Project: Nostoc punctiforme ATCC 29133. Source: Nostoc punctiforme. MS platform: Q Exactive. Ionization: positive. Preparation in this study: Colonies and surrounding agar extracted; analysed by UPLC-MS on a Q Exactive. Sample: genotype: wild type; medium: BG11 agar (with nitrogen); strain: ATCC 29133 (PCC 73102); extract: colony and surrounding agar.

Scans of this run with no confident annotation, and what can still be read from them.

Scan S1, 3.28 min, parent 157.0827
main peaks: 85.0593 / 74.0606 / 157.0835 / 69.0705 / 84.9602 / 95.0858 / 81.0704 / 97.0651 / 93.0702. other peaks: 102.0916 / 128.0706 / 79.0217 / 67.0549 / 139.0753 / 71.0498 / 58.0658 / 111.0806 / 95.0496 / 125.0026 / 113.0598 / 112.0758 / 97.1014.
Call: Small ions: 128.0706 C6H10NO2+, 113.0598 C6H9O2+, 112.0758 C6H10NO+.

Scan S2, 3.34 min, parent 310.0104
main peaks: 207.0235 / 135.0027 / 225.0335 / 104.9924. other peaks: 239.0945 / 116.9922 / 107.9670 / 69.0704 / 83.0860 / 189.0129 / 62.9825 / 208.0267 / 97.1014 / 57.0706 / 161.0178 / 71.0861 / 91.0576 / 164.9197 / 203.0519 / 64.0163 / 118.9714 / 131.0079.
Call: Small ions: 97.1014 C7H13+, 83.0860 C6H11+, 71.0861 C5H11+, 69.0704 C5H9+, 57.0706 C4H9+.

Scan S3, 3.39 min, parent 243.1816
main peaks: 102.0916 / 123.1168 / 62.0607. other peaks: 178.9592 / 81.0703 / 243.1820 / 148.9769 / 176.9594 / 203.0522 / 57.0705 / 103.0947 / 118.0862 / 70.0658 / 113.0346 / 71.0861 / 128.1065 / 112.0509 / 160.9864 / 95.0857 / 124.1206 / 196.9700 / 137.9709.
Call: Small ions: 123.1168 C9H15+, 102.0916 C5H12NO+, 81.0703 C6H9+, 62.0607 C2H8NO+.
